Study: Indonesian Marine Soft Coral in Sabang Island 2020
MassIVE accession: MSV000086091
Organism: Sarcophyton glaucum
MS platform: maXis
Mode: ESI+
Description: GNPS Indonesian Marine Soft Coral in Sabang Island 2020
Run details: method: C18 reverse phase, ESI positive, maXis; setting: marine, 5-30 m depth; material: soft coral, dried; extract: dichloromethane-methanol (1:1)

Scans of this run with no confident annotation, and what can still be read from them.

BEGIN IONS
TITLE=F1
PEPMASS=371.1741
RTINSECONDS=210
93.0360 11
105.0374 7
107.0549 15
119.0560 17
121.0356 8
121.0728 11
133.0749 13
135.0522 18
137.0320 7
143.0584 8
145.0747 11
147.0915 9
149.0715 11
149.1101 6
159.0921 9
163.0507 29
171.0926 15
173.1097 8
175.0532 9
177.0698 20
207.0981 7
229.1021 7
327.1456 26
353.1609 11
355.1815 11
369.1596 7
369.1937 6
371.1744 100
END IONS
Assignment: No confident formula. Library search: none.

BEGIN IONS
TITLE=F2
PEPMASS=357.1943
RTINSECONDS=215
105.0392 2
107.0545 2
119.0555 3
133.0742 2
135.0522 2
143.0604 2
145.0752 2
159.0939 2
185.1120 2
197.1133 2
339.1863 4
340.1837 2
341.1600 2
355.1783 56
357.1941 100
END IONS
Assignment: Candidate ion formulas, none certain: C17H30N2O4P+ 0.55. The first would be C17H29N2O4P as [M+H]+. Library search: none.

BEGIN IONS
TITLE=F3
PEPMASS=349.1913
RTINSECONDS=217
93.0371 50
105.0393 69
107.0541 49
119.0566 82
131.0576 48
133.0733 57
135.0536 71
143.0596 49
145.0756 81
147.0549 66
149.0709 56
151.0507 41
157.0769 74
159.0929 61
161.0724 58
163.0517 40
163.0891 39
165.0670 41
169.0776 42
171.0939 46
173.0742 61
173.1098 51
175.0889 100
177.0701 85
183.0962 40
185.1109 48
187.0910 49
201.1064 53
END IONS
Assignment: Low-mass fragments fit 147.0549 C8H7N2O+, 145.0756 C9H9N2+. No confident formula. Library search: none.

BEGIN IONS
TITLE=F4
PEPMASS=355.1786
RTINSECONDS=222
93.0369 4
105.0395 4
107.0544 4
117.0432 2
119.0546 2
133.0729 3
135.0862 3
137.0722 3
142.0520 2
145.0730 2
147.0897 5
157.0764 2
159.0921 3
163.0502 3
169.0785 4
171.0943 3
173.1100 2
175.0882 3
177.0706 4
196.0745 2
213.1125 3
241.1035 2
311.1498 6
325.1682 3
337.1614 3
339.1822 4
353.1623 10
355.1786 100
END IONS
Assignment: Precursor loses CH2O to 325.1682. Low-mass fragments fit 157.0764 C10H9N2+. No confident formula. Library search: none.

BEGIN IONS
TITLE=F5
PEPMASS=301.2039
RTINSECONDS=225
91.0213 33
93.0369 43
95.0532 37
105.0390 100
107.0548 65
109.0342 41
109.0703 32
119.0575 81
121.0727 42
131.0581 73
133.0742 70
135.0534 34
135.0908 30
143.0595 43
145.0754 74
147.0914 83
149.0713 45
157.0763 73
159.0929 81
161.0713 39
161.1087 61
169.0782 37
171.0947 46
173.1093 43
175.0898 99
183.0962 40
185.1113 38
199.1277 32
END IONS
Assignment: Low-mass fragments fit 157.0763 C10H9N2+. No confident formula. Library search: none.

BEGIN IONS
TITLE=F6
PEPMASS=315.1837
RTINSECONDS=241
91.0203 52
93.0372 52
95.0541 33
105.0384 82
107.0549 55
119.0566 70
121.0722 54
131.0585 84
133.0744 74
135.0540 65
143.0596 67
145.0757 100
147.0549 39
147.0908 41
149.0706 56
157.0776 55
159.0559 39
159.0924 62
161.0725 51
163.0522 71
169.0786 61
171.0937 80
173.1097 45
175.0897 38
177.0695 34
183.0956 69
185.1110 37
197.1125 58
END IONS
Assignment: Low-mass fragments fit 145.0757 C9H9N2+. No confident formula. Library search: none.

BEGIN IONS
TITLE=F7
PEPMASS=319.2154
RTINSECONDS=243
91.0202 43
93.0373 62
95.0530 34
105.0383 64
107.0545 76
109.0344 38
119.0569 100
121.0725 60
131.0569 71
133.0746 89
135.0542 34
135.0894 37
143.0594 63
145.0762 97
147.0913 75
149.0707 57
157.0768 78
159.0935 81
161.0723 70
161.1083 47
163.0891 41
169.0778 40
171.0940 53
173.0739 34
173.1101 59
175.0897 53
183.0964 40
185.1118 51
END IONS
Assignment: Low-mass fragments fit 145.0762 C9H9N2+. No confident formula. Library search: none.

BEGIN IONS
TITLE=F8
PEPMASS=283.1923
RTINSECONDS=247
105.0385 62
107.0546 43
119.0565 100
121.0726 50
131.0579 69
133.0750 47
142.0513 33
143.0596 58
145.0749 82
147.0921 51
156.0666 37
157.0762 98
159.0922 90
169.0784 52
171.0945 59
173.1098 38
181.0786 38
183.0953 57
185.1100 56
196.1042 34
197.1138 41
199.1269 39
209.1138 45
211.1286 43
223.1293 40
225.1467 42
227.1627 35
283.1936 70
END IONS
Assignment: Low-mass fragments fit 157.0762 C10H9N2+. No confident formula. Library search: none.

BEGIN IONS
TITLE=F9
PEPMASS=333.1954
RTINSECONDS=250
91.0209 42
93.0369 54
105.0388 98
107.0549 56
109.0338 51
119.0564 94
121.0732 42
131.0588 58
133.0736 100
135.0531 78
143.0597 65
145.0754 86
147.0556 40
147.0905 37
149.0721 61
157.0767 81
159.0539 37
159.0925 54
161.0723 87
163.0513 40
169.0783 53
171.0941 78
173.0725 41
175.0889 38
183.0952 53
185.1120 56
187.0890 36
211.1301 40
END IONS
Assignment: No confident formula. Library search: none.

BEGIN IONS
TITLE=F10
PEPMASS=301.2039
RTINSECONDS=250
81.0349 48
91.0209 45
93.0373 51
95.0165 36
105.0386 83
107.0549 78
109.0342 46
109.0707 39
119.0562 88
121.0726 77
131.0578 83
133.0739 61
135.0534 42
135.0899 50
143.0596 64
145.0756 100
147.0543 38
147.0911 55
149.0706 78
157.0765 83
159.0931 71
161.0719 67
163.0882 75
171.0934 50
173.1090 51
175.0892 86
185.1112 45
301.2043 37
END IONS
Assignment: Low-mass fragments fit 157.0765 C10H9N2+, 145.0756 C9H9N2+. No confident formula. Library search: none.

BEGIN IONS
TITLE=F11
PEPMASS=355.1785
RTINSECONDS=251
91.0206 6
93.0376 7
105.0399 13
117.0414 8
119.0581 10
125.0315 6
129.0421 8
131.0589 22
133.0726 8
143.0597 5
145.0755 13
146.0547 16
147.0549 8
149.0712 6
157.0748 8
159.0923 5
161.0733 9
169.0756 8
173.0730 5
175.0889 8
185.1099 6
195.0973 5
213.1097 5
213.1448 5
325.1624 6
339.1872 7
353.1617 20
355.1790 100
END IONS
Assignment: Low-mass fragments fit 145.0755 C9H9N2+. No confident formula. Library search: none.

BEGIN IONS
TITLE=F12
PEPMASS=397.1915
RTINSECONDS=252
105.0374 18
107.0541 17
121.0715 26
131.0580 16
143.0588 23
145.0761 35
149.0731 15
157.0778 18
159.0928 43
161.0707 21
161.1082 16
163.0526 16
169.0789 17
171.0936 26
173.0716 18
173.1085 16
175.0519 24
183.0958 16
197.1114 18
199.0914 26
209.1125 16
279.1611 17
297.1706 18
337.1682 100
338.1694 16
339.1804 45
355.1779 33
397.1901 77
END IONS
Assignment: Low-mass fragments fit 145.0761 C9H9N2+. No confident formula. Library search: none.

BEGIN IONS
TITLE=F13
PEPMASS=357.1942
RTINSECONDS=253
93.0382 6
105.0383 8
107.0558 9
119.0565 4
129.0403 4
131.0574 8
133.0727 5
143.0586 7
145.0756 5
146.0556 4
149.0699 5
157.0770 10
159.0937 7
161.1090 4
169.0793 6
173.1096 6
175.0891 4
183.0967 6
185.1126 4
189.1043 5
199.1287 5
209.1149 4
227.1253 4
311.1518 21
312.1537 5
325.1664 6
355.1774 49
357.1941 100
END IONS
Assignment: Precursor loses CH4O to 325.1664, C2H6O to 311.1518. Low-mass fragments fit 145.0756 C9H9N2+. Candidate ion formulas, none certain: C17H30N2O4P+ 0.16. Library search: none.

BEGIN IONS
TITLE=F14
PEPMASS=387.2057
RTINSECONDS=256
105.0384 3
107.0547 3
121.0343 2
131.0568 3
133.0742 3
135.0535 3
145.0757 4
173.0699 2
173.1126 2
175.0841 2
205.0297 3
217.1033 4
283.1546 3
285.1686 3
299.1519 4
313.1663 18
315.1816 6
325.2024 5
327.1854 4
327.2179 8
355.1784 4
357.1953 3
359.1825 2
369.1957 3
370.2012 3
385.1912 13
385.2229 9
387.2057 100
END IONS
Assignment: Precursor loses CH2O to 357.1953, CH4O to 355.1784. Low-mass fragments fit 145.0757 C9H9N2+. No confident formula. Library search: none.

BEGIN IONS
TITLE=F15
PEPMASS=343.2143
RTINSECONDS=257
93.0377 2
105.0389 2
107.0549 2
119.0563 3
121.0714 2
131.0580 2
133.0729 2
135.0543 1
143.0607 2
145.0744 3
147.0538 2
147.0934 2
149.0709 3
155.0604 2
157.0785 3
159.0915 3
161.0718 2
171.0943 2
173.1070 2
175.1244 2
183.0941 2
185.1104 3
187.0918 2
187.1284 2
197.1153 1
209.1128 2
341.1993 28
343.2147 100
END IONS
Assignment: Low-mass fragments fit 173.1070 C11H13N2+, 143.0607 C9H7N2+. No confident formula. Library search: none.
